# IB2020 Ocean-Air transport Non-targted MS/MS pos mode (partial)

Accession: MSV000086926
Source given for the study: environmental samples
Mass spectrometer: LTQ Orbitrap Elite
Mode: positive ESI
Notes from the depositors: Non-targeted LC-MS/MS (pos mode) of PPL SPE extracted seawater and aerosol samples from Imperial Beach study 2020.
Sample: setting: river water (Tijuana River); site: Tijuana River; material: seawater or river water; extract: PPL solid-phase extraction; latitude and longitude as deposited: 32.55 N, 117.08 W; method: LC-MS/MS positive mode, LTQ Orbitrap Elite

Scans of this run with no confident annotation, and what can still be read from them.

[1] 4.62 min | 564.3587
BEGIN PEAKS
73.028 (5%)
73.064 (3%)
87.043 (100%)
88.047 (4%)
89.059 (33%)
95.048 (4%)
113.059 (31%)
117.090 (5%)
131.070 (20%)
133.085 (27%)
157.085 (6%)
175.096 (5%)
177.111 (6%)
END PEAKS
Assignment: [M+NH4]+ of C24H50O13, probably dodecaethylene glycol, OCCOCCOCCOCCOCCOCCOCCOCCOCCOCCOCCOCCO. Class: Organooxygen compounds. Estimated probability 0.86.
Peak assignments: 73.028 C3H5O2+ | 87.043 C4H7O2+ | 89.059 C4H9O2+ | 95.048 C6H7O+ | 113.059 C6H9O2+ | 117.090 C6H13O2+ | 131.070 C6H11O3+ | 157.085 C8H13O3+ | 175.096 C8H15O4+ | 177.111 C8H17O4+
Chance of each structure for C24H50O13 [M+NH4]+: dodecaethylene glycol, OCCOCCOCCOCCOCCOCCOCCOCCOCCOCCOCCOCCO (0.86) | other (0.14)

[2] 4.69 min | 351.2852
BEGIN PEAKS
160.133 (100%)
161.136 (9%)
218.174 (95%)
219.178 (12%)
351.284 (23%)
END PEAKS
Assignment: [M+H]+ of C17H38N2O5; best candidate, uncertain: CC(O)COC(C)CN(CCN(CC(C)O)CC(C)O)CC(C)O. Estimated probability 0.62.
Peak assignments: 160.133 C8H18NO2+ | 218.174 C11H24NO3+ | 351.284 precursor
Chance of each structure for C17H38N2O5 [M+H]+: CC(O)COC(C)CN(CCN(CC(C)O)CC(C)O)CC(C)O (0.62) | other (0.38)

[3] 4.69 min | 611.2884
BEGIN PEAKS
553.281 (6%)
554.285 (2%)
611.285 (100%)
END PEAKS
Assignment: [M+Na]+ of C25H48O15; best candidate, uncertain: COC(=O)COCCOCCOCCOCCOCCOCCOCCOCCOCCOCCOCC(=O)O. Class: Carboxylic acids and derivatives. This ion alone may not settle the call. Estimated probability 0.66.

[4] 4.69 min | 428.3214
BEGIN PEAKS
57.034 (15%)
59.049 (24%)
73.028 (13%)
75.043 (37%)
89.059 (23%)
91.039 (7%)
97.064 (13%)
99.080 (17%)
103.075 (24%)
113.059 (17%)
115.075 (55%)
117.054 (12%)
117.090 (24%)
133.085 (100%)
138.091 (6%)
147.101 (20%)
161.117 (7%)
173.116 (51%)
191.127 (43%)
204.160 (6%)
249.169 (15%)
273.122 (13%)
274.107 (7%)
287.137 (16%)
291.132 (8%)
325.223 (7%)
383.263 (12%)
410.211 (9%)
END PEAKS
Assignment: Ion formula probably C20H46NO8+. This spectrum alone may not be enough to confirm it. Estimated probability 0.63.
Peak assignments: 57.034 C3H5O+ | 59.049 C3H7O+ | 73.028 C3H5O2+ | 75.043 C3H7O2+ | 89.059 C4H9O2+ | 91.039 C3H7O3+ | 97.064 C6H9O+ | 99.080 C6H11O+ | 103.075 C5H11O2+ | 113.059 C6H9O2+ | 115.075 C6H11O2+ | 117.054 C5H9O3+ | 117.090 C6H13O2+ | 147.101 C7H15O3+ | 161.117 C8H17O3+ | 173.116 C9H17O3+ | 191.127 C9H19O4+ | 383.263 C18H39O8+ (C2H7N lost)

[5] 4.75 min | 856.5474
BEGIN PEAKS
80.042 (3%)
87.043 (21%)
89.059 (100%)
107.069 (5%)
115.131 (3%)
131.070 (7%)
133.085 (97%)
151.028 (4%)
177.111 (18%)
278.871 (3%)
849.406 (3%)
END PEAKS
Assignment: Ion formula probably C38H82NO19+. Class: Organooxygen compounds. Estimated probability 0.66.
Peak assignments: 87.043 C4H7O2+ | 89.059 C4H9O2+ | 107.069 C4H11O3+ | 131.070 C6H11O3+ | 177.111 C8H17O4+
Chance of each structure for C38H78O19 [M+NH4]+: CCC(CO)(COCCOCCOCCOCCOCCOCCOCCOCCO)COCCOCCOCCOCCOCCOCCOCCOCCO (in silico) (0.08) | OCCOCCOCCOCCOCCOCCOCCOCCOCCCCOCCOCCOCCOCCOCCOCCOCCOCCOCCO (0.04) | other (0.88)

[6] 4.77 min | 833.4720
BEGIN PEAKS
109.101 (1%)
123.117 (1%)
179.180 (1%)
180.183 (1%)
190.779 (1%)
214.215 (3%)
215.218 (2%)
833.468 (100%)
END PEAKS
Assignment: Ion formula probably C36H74NaO19+. A better scan would help confirm this.

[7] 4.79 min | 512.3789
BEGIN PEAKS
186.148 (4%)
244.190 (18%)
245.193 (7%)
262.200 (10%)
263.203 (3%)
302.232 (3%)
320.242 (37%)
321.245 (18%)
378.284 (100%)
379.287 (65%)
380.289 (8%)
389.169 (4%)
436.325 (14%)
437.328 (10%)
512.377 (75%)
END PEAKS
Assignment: Ion formula probably C25H54NO9+. Estimated probability 0.62.
Peak assignments: 186.148 C10H20NO2+ | 244.190 C13H26NO3+ | 262.200 C13H28NO4+ | 320.242 C16H34NO5+ | 378.284 C19H40NO6+ | 436.325 C22H46NO7+ (C3H8O2 lost) | 512.377 precursor

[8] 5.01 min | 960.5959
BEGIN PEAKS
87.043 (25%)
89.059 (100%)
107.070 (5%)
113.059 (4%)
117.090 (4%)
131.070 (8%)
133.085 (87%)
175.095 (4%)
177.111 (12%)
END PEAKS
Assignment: [M+NH4]+ of C42H86O22, probably OCCOCCOCCOCCOCCOCCOCCOCCOCCOCCOCCOCCOCCOCCOCCOCCOCCOCCOCCOCCOCCO. Class: Organooxygen compounds. Estimated probability 0.77.
Peak assignments: 87.043 C4H7O2+ | 89.059 C4H9O2+ | 107.070 C4H11O3+ | 117.090 C6H13O2+ | 131.070 C6H11O3+ | 175.095 C8H15O4+ | 177.111 C8H17O4+
Chance of each structure for C42H86O22 [M+NH4]+: OCCOCCOCCOCCOCCOCCOCCOCCOCCOCCOCCOCCOCCOCCOCCOCCOCCOCCOCCOCCOCCO (0.77) | other (0.23)

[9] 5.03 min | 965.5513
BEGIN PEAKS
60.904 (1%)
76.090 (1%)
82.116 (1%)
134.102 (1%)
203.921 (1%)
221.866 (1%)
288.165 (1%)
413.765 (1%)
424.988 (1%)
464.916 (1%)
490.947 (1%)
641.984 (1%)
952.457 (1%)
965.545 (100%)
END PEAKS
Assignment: Composition C42H86NaO22+; not identified further. This ion alone may not settle the call.

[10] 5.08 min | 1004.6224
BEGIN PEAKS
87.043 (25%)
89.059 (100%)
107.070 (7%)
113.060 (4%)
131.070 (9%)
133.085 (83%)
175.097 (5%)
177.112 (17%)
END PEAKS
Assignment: [M+NH4]+ of C44H90O23, probably OCCOCCOCCOCCOCCOCCOCCOCCOCCOCCOCCOCCOCCOCCOCCOCCOCCOCCOCCOCCOCCOCCO. Class: Organooxygen compounds. Estimated probability 0.75.
Peak assignments: 87.043 C4H7O2+ | 89.059 C4H9O2+ | 107.070 C4H11O3+ | 113.060 C6H9O2+ | 131.070 C6H11O3+ | 175.097 C8H15O4+ | 177.112 C8H17O4+
Chance of each structure for C44H90O23 [M+NH4]+: OCCOCCOCCOCCOCCOCCOCCOCCOCCOCCOCCOCCOCCOCCOCCOCCOCCOCCOCCOCCOCCOCCO (0.75) | other (0.25)

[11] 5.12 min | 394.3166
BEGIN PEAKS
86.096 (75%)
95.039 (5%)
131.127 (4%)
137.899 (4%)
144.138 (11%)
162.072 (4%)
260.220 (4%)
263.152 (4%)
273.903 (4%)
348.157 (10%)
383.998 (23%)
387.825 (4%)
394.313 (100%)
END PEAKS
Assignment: By mass alone: 144.138 C8H18NO+, 86.096 C5H12N+. Often a marker: 86.096 (leucine or isoleucine immonium); isomers are possible. Formula: undetermined. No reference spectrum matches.

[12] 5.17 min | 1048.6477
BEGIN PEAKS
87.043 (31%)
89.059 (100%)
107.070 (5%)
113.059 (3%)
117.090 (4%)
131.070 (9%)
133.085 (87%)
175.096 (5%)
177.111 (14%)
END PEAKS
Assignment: [M+NH4]+ of C46H94O24; best candidate, uncertain: OCCOCCOCCOCCOCCOCCOCCOCCOCCOCCOCCOCCOCCOCCOCCOCCOCCOCCOCCOCCOCCOCCOCCO. Estimated probability 0.67.
Peak assignments: 87.043 C4H7O2+ | 89.059 C4H9O2+ | 107.070 C4H11O3+ | 117.090 C6H13O2+ | 131.070 C6H11O3+ | 175.096 C8H15O4+ | 177.111 C8H17O4+
Chance of each structure for C46H94O24 [M+NH4]+: OCCOCCOCCOCCOCCOCCOCCOCCOCCOCCOCCOCCOCCOCCOCCOCCOCCOCCOCCOCCOCCOCCOCCO (0.67) | other (0.33)

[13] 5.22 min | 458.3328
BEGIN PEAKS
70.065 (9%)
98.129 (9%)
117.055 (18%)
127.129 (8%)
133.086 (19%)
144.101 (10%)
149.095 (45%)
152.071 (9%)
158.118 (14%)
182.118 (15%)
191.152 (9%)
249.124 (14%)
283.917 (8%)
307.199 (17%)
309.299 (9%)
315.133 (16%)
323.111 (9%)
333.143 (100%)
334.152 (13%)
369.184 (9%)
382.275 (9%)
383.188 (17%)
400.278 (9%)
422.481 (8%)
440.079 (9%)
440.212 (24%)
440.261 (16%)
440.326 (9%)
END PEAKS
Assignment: Ion formula probably C21H48NO9+. A better scan would help confirm this.

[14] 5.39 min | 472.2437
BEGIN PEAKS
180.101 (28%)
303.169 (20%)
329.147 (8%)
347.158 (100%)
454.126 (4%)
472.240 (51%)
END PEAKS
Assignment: Candidate ion formulas, none certain: C25H34N3O6+ 0.32. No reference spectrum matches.

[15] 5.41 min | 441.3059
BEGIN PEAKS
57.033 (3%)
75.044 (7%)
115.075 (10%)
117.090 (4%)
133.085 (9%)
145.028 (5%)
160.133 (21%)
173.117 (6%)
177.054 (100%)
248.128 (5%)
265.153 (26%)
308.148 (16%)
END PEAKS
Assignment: Ion formula probably C21H45O9+. A better scan would help confirm this. Estimated probability 0.81.
Peak assignments: 75.044 C3H7O2+ | 115.075 C6H11O2+ | 145.028 C9H5O2+ | 173.117 C9H17O3+ | 177.054 C10H9O3+
Chance of each structure for C21H44O9 [M+H]+: CC(O)COC(CO)COC(C)COC(C)COC(C)COC(C)COC(C)CO (in silico) (0.06) | CC(O)COC(C)COC(CO)COC(C)COC(C)COC(C)COC(C)CO (in silico) (0.05) | CC(CO)OCC(C)OCC(C)OCC(C)OCC(C)OCC(C)OCC(O)CO (0.03) | CC(O)COC(C)COC(C)COC(C)COC(C)COC(C)COCC(O)CO (0.03) | CC(O)COC(C)COCC(COCC(C)OCC(C)O)OCC(C)OCC(C)O (0.03) | other (0.80)

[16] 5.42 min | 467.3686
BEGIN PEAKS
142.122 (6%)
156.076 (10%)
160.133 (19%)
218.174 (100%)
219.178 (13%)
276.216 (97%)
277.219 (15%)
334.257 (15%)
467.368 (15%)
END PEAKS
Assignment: By mass alone: 160.133 C8H18NO2+, 156.076 C6H10N3O2+, 142.122 C8H16NO+. Candidate ion formulas, none certain: C23H51N2O7+ 0.14. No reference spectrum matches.

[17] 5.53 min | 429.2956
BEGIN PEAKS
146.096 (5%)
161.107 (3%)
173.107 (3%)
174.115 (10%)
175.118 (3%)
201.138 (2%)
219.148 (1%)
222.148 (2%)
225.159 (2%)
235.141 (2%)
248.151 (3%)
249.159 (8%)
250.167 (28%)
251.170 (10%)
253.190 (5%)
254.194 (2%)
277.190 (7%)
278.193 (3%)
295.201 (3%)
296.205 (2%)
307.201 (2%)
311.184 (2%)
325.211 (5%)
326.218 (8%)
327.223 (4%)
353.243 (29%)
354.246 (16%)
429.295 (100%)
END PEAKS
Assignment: Ion formula probably C22H41N2O6+. Estimated probability 0.56.
Peak assignments: 146.096 C10H12N+ | 161.107 C10H13N2+ | 173.107 C11H13N2+ | 174.115 C11H14N2+• | 201.138 C13H17N2+ | 219.148 C13H19N2O+ | 222.148 C13H20NO2+ | 225.159 C12H21N2O2+ | 250.167 C14H22N2O2+• | 253.190 C14H25N2O2+ | 295.201 C16H27N2O3+ | 311.184 C17H27O5+ | 325.211 C17H29N2O4+ | 326.218 C17H30N2O4+• | 353.243 C19H33N2O4+ (C3H8O2 lost) | 429.295 precursor

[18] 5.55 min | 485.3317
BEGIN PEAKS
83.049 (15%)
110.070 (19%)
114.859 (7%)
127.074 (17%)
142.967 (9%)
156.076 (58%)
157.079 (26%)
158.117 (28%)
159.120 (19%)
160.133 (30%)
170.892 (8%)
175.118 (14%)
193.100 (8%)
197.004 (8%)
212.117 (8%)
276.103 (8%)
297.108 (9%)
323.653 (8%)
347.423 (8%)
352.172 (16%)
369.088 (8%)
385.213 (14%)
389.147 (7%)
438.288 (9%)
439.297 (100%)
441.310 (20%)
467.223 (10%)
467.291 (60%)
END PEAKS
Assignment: Composition C23H49O10+; not identified further. A better scan would help confirm this.

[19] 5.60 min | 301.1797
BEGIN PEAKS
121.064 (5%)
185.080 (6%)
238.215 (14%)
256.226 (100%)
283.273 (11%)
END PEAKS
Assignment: Ion formula probably C19H25O3+. A better scan would help confirm this.
